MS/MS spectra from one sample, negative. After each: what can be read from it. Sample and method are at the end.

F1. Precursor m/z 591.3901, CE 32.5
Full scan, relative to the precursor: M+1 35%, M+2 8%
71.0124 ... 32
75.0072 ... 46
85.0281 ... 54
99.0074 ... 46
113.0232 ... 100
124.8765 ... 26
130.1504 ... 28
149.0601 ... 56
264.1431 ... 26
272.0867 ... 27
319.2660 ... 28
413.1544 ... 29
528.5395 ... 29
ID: Composition C34H55O8-; not identified further. A better scan would help confirm this. tR 152 s.

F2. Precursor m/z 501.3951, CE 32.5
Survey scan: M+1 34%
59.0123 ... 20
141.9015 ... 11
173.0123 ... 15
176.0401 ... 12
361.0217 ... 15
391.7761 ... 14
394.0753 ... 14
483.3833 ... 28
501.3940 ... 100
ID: Composition C32H53O4-; not identified further. tR 156 s.

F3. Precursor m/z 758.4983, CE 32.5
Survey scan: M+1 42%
59.9493 ... 11
78.9576 ... 35
152.9947 ... 53 (C3H6O5P-)
168.0434 ... 15 (C4H11NO4P-)
198.7883 ... 13
224.0217 ... 15
253.2160 ... 18 (C16H29O2-)
255.2320 ... 100 (C16H31O2-)
279.2329 ... 41 (C18H31O2-)
409.2356 ... 18 (C19H38O7P-)
455.4378 ... 15
602.1447 ... 15
ID: Probably PS 34:2, C40H74NO10P, as [M-H]-. Confidence 0.82. tR 178 s.

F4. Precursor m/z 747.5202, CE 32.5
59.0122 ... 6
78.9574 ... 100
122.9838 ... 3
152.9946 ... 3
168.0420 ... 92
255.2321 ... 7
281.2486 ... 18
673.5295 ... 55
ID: Composition C40H76O10P-; not identified further. The spectrum may be mixed. tR 183 s.

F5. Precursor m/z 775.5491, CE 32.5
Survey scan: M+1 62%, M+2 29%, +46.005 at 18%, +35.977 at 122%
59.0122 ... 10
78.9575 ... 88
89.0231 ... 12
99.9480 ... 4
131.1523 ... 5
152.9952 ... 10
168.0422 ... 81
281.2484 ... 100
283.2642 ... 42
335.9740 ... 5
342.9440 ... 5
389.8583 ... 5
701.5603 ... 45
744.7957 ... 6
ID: Tentatively the lipid PE O-40:7 (C45H78NO7P, [M-H]-). What was isolated is the M+1 isotope of that ion. Confidence 0.59. tR 189 s.

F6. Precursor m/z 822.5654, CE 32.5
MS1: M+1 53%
78.9575 ... 100
81.0492 ... 5
86.0570 ... 6
177.1600 ... 7
267.2695 ... 87 (C18H35O-)
330.6850 ... 8
352.8361 ... 8
380.0663 ... 7
403.2622 ... 95 (C21H40O5P-)
405.2788 ... 33 (C28H37O2-)
413.2510 ... 7
421.2744 ... 14 (C28H37O3-)
645.7377 ... 8
691.7867 ... 7
695.6085 ... 7
ID: Composition C46H81NO9P-; not identified further. Confidence 0.93. tR 191 s.

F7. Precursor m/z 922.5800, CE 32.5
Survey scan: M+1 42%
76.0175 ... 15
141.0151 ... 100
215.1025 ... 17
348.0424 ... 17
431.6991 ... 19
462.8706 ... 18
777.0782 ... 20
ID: Ion formula probably C48H86NNaO12P-. This ion alone may not settle the call. Some main peaks are unassigned, so the spectrum may be mixed. tR 191 s.

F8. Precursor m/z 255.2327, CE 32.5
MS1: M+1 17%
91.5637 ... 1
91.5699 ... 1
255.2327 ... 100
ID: Composition C16H31O2-; not identified further. May be an in-source fragment. tR 192 s.

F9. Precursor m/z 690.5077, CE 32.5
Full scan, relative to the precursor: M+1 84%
54.5544 ... 8
60.1068 ... 8
60.2489 ... 7
75.8490 ... 10
91.5639 ... 30
91.5699 ... 23
209.4517 ... 10
255.2326 ... 100 (C16H31O2-)
374.4934 ... 10
405.9835 ... 10
632.0056 ... 13
ID: Tentatively the lipid PE 32:0 (C37H74NO8P, [M-H]-). Confidence 0.58. tR 199 s.

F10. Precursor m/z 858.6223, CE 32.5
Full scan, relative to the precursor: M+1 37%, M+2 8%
66.0575 ... 14
78.9575 ... 38
168.0421 ... 23 (C4H11NO4P-)
279.2329 ... 100 (C18H31O2-)
281.2460 ... 19
297.2799 ... 34 (C19H37O2-)
307.2625 ... 18
329.2503 ... 29
331.2623 ... 18
ID: Probably PC 38:2, C46H88NO8P, as [M+HCOO]-. Confidence 0.81. tR 201 s.

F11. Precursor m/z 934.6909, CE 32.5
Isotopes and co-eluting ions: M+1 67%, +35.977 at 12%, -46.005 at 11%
78.9575 ... 23
97.0919 ... 9
193.1830 ... 8
303.2333 ... 100 (C20H31O2-)
304.1362 ... 10
320.2325 ... 9
821.6240 ... 13
ID: Ion formula probably C54H97NO9P-. Confidence 0.59. tR 209 s.

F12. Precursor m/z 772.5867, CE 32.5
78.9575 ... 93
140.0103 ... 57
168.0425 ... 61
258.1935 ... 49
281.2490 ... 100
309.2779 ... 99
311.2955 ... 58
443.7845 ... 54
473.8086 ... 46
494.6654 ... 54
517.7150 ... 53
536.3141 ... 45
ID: Ion formula probably C43H83NO8P-. Some main peaks are unassigned, so the spectrum may be mixed. The spectrum may be mixed. tR 209 s.

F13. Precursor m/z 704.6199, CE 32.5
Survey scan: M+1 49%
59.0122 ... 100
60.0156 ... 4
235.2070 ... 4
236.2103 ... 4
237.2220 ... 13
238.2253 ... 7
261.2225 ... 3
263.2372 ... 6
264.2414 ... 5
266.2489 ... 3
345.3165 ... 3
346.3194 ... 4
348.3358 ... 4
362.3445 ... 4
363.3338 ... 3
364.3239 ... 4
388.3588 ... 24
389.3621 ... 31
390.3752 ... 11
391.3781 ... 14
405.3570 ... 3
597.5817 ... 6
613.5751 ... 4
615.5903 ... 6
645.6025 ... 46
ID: Ion formula probably C44H82NO5-. tR 211 s.

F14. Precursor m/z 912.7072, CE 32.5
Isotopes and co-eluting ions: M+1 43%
142.1619 ... 8
168.0422 ... 10 (C4H11NO4P-)
265.1481 ... 25
279.2326 ... 100 (C18H31O2-)
281.2484 ... 80 (C18H33O2-)
303.2328 ... 12 (C20H31O2-)
305.2483 ... 36 (C20H33O2-)
561.3261 ... 10
646.0414 ... 9
650.9478 ... 9
653.9612 ... 11
838.6660 ... 16 (C49H93NO7P- loss of C3H6O2)
ID: Ion formula probably C52H99NO9P-. Confidence 0.81. tR 213 s.

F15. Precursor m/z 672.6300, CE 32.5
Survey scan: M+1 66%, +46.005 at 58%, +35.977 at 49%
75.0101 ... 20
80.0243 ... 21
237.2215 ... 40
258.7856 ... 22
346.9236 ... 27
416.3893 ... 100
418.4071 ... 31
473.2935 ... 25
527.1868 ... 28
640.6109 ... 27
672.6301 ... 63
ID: Probably Cer 44:3;O2, C44H83NO3, as [M-H]-. tR 215 s.

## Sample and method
Species: Homo sapiens
Acquired on: Thermo Q Exactive Orbitrap
Preparation in this study: 10 uL whole blood extracted with 90 uL cold methanol, vortexed, centrifuged. Reversed-phase C18 (Kinetex), Q Exactive Orbitrap, positive and negative modes, full MS 125-1500 m/z, top 10 data-dependent MS2.
Study design: Untargeted lipidomics of whole blood from patients with maple syrup urine disease (MSUD), MSUD patients after liver transplantation, and healthy controls. The study asks how blood lipid profiles differ between these groups.
This injection: material: whole blood; method: reversed-phase C18, negative mode; extract: methanol; clinical group: healthy control
Study: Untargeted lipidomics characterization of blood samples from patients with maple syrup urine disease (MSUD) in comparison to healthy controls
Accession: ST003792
